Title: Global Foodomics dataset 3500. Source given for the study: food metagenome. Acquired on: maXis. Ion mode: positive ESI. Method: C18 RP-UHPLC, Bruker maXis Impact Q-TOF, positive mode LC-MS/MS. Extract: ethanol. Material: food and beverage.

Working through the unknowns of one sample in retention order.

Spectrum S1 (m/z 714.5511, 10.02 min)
711.4357: 37
697.5423: 48
696.5411: 57 (C40H74NO8+ (loss of H2O))
593.4528: 37
575.5020: 90 (C37H67O4+)
574.4895: 109
573.4886: 313 (C37H65O4+)
571.4722: 58 (C37H63O4+)
547.4702: 49
535.4927: 88
534.4889: 184 (C34H64NO3+)
518.4895: 61
517.4825: 88
516.4777: 235 (C34H62NO2+)
504.4780: 55 (C33H62NO2+)
337.2755: 55
311.2577: 96 (C19H35O3+)
309.3007: 51
308.2956: 217 (C20H38NO+)
282.2793: 87 (C18H36NO+)
281.2668: 46
280.2638: 228 (C18H34NO+)
272.2584: 59 (C16H34NO2+)
263.2554: 181
262.2527: 1000 (C18H32N+)
250.2520: 98
245.2250: 70
148.9984: 49
A weak lead: HexCer 34:2;O3, C40H75NO9, [M+H]+.

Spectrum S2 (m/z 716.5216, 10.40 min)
613.4826: 39
596.4778: 41
595.4701: 666 (C32H68O7P+)
593.4540: 21
575.4952: 58
574.4910: 330
573.4888: 1000 (C37H65O4+)
571.4753: 30
465.2380: 118
461.2684: 21
443.2531: 48
335.2598: 33
313.2753: 59
309.2960: 20
308.2951: 39
306.2800: 47 (C20H36NO+)
282.2803: 32
280.2642: 21
261.2190: 46
239.2366: 49 (C16H31O+)
183.0418: 44 (C5H12O5P+)
167.0080: 85
148.9973: 830
147.1131: 21
135.1178: 45 (C10H15+)
121.1016: 46 (C9H13+)
109.1015: 21
95.0859: 30
Tentatively CCC=CCC=CCC=CCCCCCCCC(=O)OC(COC(=O)CCCCCCCCCCCCCCC)COP(=O)(O)OCC or a related isomer (C39H71O8P, [M+NH4]+).
Candidates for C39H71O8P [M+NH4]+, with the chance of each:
- CCC=CCC=CCC=CCCCCCCCC(=O)OC(COC(=O)CCCCCCCCCCCCCCC)COP(=O)(O)OCC (0.66)
- not listed (0.34)

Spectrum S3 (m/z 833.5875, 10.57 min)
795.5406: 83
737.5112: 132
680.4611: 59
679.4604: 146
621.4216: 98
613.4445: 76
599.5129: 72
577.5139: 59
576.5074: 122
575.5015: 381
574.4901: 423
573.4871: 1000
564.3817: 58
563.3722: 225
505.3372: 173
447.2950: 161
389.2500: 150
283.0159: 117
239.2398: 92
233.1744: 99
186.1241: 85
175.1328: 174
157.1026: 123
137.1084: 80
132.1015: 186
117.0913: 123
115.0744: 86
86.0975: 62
A weak lead: PC 40:7, C48H82NO8P, [M+H]+. The selected precursor is its M+1 isotope peak.
